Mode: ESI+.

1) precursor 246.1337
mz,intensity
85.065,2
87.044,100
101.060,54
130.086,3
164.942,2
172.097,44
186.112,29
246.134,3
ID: Likely formula C11H19NO5 ([M+H]+, ion C11H20NO5+). tR 6.4 min.
Candidates for C11H19NO5 [M+H]+, with the chance of each: CCC(=O)OCCN(CCOC(C)=O)C(C)=O (in silico) (14%); CCC(=O)N(CCOC(C)=O)CCOC(C)=O (in silico) (5%); something else (81%)
Assigned peaks: 246.134 = precursor; 186.112 = C9H16NO3+ (loss of C2H4O2); 172.097 = C8H14NO3+ (loss of C3H6O2); 101.060 = C5H9O2+ (loss of C6H11NO3); 87.044 = C4H7O2+ (loss of C7H13NO3)

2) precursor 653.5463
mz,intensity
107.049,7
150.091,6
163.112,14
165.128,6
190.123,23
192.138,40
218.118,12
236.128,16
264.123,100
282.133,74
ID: Small ions: 165.128 C11H17O+. Candidate ion formulas, none certain: C38H73N2O6+ (score 0.26, explains 97%). tR 6.7 min.

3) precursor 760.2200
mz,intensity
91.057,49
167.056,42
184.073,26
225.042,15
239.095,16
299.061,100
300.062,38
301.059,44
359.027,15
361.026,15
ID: Likely siloxane background ion. tR 6.5 min.

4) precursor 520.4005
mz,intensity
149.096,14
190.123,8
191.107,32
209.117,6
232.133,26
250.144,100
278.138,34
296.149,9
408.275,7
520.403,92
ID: Candidate ion formulas, none certain: C31H54NO5+ (score 0.78, explains 92%). Assuming C31H54NO5+: main product ions: 408.275 C23H38NO5+, 296.149 C15H22NO5+, 278.138 C15H20NO4+, 250.144 C14H20NO3+, 232.133 C14H18NO2+, 209.117 C12H17O3+, 191.107 C12H15O2+, 190.123 C12H16NO+, 149.096 C10H13O+. tR 6.2 min.

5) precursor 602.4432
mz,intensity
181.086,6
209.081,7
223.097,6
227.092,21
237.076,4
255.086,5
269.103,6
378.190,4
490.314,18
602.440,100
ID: Tentative composition C34H61NNaO6+. This scan alone may not settle the call. tR 6.1 min.
Assigned peaks: 602.440 = precursor; 490.314 = C26H45NNaO6+ (loss of C8H16); 378.190 = C18H29NNaO6+; 269.103 = C13H17O6+; 255.086 = C12H15O6+; 237.076 = C12H13O5+; 227.092 = C11H15O5+; 223.097 = C12H15O4+; 209.081 = C11H13O4+; 181.086 = C10H13O3+

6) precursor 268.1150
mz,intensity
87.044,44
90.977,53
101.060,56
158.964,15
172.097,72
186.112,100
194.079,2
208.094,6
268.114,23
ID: Likely formula C11H19NO5 ([M+Na]+, ion C11H19NNaO5+). This ion alone may not settle the call. tR 6.8 min.
Assigned peaks: 268.114 = precursor; 208.094 = C9H15NNaO3+ (loss of C2H4O2); 186.112 = C9H16NO3+ (loss of C2H3NaO2); 172.097 = C8H14NO3+ (loss of C3H5NaO2); 101.060 = C5H9O2+ (loss of C6H10NNaO3); 87.044 = C4H7O2+ (loss of C7H12NNaO3)

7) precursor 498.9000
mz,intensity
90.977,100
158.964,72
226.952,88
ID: Likely salt cluster ion: C7H3O10F6Na6+. tR 6.9 min.

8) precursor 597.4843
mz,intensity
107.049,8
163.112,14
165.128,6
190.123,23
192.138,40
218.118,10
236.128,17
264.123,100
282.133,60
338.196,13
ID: Tentative composition C34H65N2O6+. This ion alone may not settle the call. tR 6.1 min.
Assigned peaks: 282.133 = C14H20NO5+; 264.123 = C14H18NO4+; 236.128 = C13H18NO3+; 218.118 = C13H16NO2+; 192.138 = C12H18NO+; 190.123 = C12H16NO+; 165.128 = C11H17O+; 163.112 = C11H15O+; 107.049 = C7H7O+

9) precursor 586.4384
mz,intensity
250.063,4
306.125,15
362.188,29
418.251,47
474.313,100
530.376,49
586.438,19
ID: Likely formula C36H60NO3P ([M+H]+, ion C36H61NO3P+). tR 7.0 min.
Candidates for C36H60NO3P [M+H]+, with the chance of each: CCCCN(CCCC)P(=O)(Oc1ccc(C(C)(C)C)cc1C(C)(C)C)Oc1ccc(C(C)(C)C)cc1C(C)(C)C (in silico) (11%); CC(C)(C)c1cc(C(C)(C)C)c(OP(N)(=O)Oc2c(C(C)(C)C)cc(C(C)(C)C)cc2C(C)(C)C)c(C(C)(C)C)c1 (in silico) (3%); something else (86%)
Assigned peaks: 586.438 = precursor; 530.376 = C32H53NO3P+ (loss of C4H8); 474.313 = C28H45NO3P+ (loss of C8H16); 418.251 = C24H37NO3P+ (loss of C12H24); 362.188 = C20H29NO3P+; 306.125 = C16H21NO3P+

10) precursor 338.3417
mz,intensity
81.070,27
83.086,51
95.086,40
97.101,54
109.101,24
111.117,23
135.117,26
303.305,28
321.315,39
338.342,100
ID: Likely formula C22H43NO ([M+H]+, ion C22H44NO+). Likely class: Fatty Acyls. tR 6.2 min.
Assigned peaks: 338.342 = precursor; 321.315 = C22H41O+ (loss of NH3); 303.305 = C22H39+ (loss of H2O + NH3); 135.117 = C10H15+; 111.117 = C8H15+; 109.101 = C8H13+; 97.101 = C7H13+; 95.086 = C7H11+; 83.086 = C6H11+; 81.070 = C6H9+

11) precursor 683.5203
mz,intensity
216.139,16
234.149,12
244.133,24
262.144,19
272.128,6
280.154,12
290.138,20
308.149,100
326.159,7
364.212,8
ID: Tentative composition C38H71N2O8+. tR 6.1 min.
Assigned peaks: 364.212 = C20H30NO5+; 326.159 = C16H24NO6+; 308.149 = C16H22NO5+; 290.138 = C16H20NO4+; 280.154 = C15H22NO4+; 272.128 = C16H18NO3+; 262.144 = C15H20NO3+; 244.133 = C15H18NO2+; 234.149 = C14H20NO2+; 216.139 = C14H18NO+

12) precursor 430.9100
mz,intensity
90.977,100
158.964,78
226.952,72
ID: Likely inorganic or metal-containing ion. tR 6.7 min.

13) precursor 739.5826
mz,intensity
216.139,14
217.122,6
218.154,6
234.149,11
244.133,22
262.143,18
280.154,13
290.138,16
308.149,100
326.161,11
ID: Candidate ion formulas, none certain: C42H79N2O8+ (score 0.22, explains 98%). tR 6.6 min.

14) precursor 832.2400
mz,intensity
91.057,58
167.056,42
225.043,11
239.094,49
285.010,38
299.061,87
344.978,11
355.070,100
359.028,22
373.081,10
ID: Likely siloxane background ion. tR 6.2 min.

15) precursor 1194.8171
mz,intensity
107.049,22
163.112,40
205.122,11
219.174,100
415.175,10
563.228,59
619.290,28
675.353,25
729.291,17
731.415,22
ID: Likely Antioxidant 1010, CC(C)(C)c1cc(CCC(=O)OCC(COC(=O)CCc2cc(C(C)(C)C)c(O)c(C(C)(C)C)c2)(COC(=O)CCc2cc(C(C)(C)C)c(O)c(C(C)(C)C)c2)COC(=O)CCc2cc(C(C)(C)C)c(O)c(C(C)(C)C)c2)cc(C(C)(C)C)c1O (C73H108O12, [M+NH4]+). tR 6.7 min.
Candidates for C73H108O12 [M+NH4]+, with the chance of each: Antioxidant 1010, CC(C)(C)c1cc(CCC(=O)OCC(COC(=O)CCc2cc(C(C)(C)C)c(O)c(C(C)(C)C)c2)(COC(=O)CCc2cc(C(C)(C)C)c(O)c(C(C)(C)C)c2)COC(=O)CCc2cc(C(C)(C)C)c(O)c(C(C)(C)C)c2)cc(C(C)(C)C)c1O (85%); something else (15%)
Assigned peaks: 731.415 = C44H59O9+; 729.291 = C41H45O12+; 675.353 = C40H51O9+; 415.175 = C23H27O7+; 219.174 = C15H23O+ (*Cc1cc(C(C)(C)C)c(O)c(C(C)(C)C)c1); 205.122 = C13H17O2+; 163.112 = C11H15O+; 107.049 = C7H7O+ hydroxybenzyl

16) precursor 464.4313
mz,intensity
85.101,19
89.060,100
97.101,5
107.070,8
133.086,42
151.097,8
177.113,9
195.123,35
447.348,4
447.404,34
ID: [M+NH4]+ of C26H54O5; a weak lead is 2-[2-[2-(2-octadecoxyethoxy)ethoxy]ethoxy]ethanol, CCCCCCCCCCCCCCCCCCOCCOCCOCCOCCO or something close to it. Likely class: Organooxygen compounds. tR 6.2 min.
Candidates for C26H54O5 [M+NH4]+, with the chance of each: 2-[2-[2-(2-octadecoxyethoxy)ethoxy]ethoxy]ethanol, CCCCCCCCCCCCCCCCCCOCCOCCOCCOCCO (69%); something else (31%)
Assigned peaks: 447.404 = C26H55O5+ (loss of NH3); 195.123 = C8H19O5+; 151.097 = C6H15O4+; 107.070 = C4H11O3+; 97.101 = C7H13+; 85.101 = C6H13+

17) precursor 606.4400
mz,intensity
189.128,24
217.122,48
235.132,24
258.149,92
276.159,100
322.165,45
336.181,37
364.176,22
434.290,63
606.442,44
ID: Candidate ion formulas, none certain: C35H60NO7+ (score 0.21, explains 93%). tR 6.1 min.

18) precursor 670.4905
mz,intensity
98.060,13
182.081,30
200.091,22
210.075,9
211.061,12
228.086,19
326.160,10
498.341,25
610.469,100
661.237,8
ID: Neutral losses: C2H4O2 to 610.469. Candidate ion formulas, none certain: C37H68NO9+ (score 0.30, explains 78%). tR 6.2 min.

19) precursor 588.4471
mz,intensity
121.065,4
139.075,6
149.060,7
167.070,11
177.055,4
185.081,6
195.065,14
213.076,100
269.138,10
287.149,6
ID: Likely formula C32H58O8 ([M+NH4]+, ion C32H62NO8+). tR 6.1 min.
Candidates for C32H58O8 [M+NH4]+, with the chance of each: tris(2-ethylhexyl) 2-acetyloxypropane-1,2,3-tricarboxylate, CCCCC(CC)COC(=O)CC(CC(=O)OCC(CC)CCCC)(OC(C)=O)C(=O)OCC(CC)CCCC (27%); something else (73%)
Assigned peaks: 287.149 = C14H23O6+; 269.138 = C14H21O5+; 213.076 = C10H13O5+; 195.065 = C10H11O4+; 185.081 = C9H13O4+; 177.055 = C10H9O3+; 167.070 = C9H11O3+; 149.060 = C9H9O2+; 139.075 = C8H11O2+

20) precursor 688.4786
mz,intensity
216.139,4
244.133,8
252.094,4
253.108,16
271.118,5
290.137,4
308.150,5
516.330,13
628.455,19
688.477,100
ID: Neutral losses: C2H4O2 to 628.455. Candidate ion formulas, none certain: C40H66NO8+ (score 0.34, explains 87%). tR 6.1 min.

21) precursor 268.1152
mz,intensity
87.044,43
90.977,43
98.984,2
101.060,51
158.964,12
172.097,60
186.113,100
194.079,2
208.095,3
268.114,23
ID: Likely formula C11H19NO5 ([M+Na]+, ion C11H19NNaO5+). Likely class: Carboxylic acids and derivatives. This ion alone may not settle the call. tR 6.2 min.
Assigned peaks: 268.114 = precursor; 186.113 = C9H16NO3+ (loss of C2H3NaO2); 172.097 = C8H14NO3+ (loss of C3H5NaO2); 101.060 = C5H9O2+ (loss of C6H10NNaO3); 87.044 = C4H7O2+ (loss of C7H12NNaO3)

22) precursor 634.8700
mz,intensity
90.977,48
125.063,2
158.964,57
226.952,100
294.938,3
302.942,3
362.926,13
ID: Likely inorganic or metal-containing ion. tR 6.9 min.

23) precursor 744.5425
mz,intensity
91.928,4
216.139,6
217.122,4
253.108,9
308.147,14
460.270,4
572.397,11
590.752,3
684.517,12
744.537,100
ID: Candidate ion formulas, none certain: C44H74NO8+ (score 0.45, explains 68%). tR 6.5 min.

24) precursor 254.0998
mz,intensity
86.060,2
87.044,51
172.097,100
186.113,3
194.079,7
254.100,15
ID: [M+Na]+ of C10H17NO5; best candidate, uncertain: 2-[acetyl(2-acetyloxyethyl)amino]ethyl acetate, CC(=O)OCCN(CCOC(C)=O)C(C)=O. Likely class: Carboxylic acids and derivatives. tR 6.3 min.
Candidates for C10H17NO5 [M+Na]+, with the chance of each: 2-[acetyl(2-acetyloxyethyl)amino]ethyl acetate, CC(=O)OCCN(CCOC(C)=O)C(C)=O (65%); something else (35%)
Assigned peaks: 254.100 = precursor; 194.079 = C8H13NNaO3+ (loss of C2H4O2); 172.097 = C8H14NO3+ (loss of C2H3NaO2); 87.044 = C4H7O2+ (loss of C6H10NNaO3)

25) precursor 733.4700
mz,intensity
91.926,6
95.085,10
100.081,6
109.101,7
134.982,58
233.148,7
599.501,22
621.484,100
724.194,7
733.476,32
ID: Tentative composition C40H69NaO8P+. The selected precursor is its M+2 isotope peak. tR 6.5 min.

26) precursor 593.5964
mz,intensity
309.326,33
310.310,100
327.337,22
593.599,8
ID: Likely CCCCCCCCCCCCCCCCCC(=O)NCCNC(=O)CCCCCCCCCCCCCCCCC or a close isomer (C38H76N2O2, [M+H]+). Likely class: Fatty Acyls. tR 6.7 min.
Candidates for C38H76N2O2 [M+H]+, with the chance of each: CCCCCCCCCCCCCCCCCC(=O)NCCNC(=O)CCCCCCCCCCCCCCCCC (75%); something else (25%)
Assigned peaks: 593.599 = precursor; 327.337 = C20H43N2O+; 310.310 = C20H40NO+; 309.326 = C20H41N2+

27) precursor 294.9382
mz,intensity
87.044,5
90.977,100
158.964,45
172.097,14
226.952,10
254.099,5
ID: Likely inorganic or metal-containing ion. tR 6.4 min.

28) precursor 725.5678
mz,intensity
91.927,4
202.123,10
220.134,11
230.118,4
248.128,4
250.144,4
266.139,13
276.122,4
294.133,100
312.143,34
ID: Candidate ion formulas, none certain: C41H77N2O8+ (score 0.28, explains 76%). tR 6.5 min.

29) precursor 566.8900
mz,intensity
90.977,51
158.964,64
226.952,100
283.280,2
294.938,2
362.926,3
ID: Likely inorganic or metal-containing ion. tR 6.8 min.

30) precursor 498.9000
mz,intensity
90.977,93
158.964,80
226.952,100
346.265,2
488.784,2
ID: Likely salt cluster ion: C7H3O10F6Na6+. tR 6.4 min.

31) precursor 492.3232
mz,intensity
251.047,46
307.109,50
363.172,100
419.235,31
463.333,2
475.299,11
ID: [M+NH4]+ of C28H43O4P; best candidate, uncertain: bis(2,4-ditert-butylphenyl) hydrogen phosphate, CC(C)(C)c1ccc(OP(=O)(O)Oc2ccc(C(C)(C)C)cc2C(C)(C)C)c(C(C)(C)C)c1. Likely class: Organic phosphoric acids and derivatives. tR 6.1 min.
Candidates for C28H43O4P [M+NH4]+, with the chance of each: bis(2,4-ditert-butylphenyl) hydrogen phosphate, CC(C)(C)c1ccc(OP(=O)(O)Oc2ccc(C(C)(C)C)cc2C(C)(C)C)c(C(C)(C)C)c1 (63%); bis(2,6-ditert-butylphenyl) hydrogen phosphate, CC(C)(C)c1cccc(C(C)(C)C)c1OP(=O)(O)Oc1c(C(C)(C)C)cccc1C(C)(C)C (4%); bis(3,5-ditert-butylphenyl) hydrogen phosphate, CC(C)(C)c1cc(OP(=O)(O)Oc2cc(C(C)(C)C)cc(C(C)(C)C)c2)cc(C(C)(C)C)c1 (3%); something else (30%)
Assigned peaks: 475.299 = C28H44O4P+ (loss of NH3); 419.235 = C24H36O4P+ (loss of C4H11N); 363.172 = C20H28O4P+ (loss of C8H19N); 307.109 = C16H20O4P+ (loss of C12H27N); 251.047 = C12H12O4P+

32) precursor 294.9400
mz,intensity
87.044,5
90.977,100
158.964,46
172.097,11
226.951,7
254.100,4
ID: Likely inorganic or metal-containing ion. tR 6.7 min.

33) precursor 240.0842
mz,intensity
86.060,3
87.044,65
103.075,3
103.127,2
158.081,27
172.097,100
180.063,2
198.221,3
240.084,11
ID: Likely formula C9H15NO5 ([M+Na]+, ion C9H15NNaO5+). Likely class: Carboxylic acids and derivatives. This ion alone may not settle the call. tR 6.8 min.
Assigned peaks: 240.084 = precursor; 172.097 = C8H14NO3+ (loss of CHNaO2); 158.081 = C7H12NO3+ (loss of C2H3NaO2); 87.044 = C4H7O2+ (loss of C5H8NNaO3)

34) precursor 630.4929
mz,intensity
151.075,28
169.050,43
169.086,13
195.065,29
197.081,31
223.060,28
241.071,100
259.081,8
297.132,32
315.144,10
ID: Likely formula C35H64O8 ([M+NH4]+, ion C35H68NO8+). tR 6.4 min.
Assigned peaks: 315.144 = C15H23O7+; 297.132 = C15H21O6+; 259.081 = C11H15O7+; 241.071 = C11H13O6+; 223.060 = C11H11O5+; 197.081 = C10H13O4+; 195.065 = C10H11O4+; 169.086 = C9H13O3+; 169.050 = C8H9O4+; 151.075 = C9H11O2+

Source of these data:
Mass spectrometer: Q-Exactive
Study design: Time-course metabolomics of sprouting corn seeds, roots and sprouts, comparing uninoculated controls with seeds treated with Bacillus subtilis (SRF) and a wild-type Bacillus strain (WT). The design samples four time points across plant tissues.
Run type: blank
Study: Corn Time Laps II
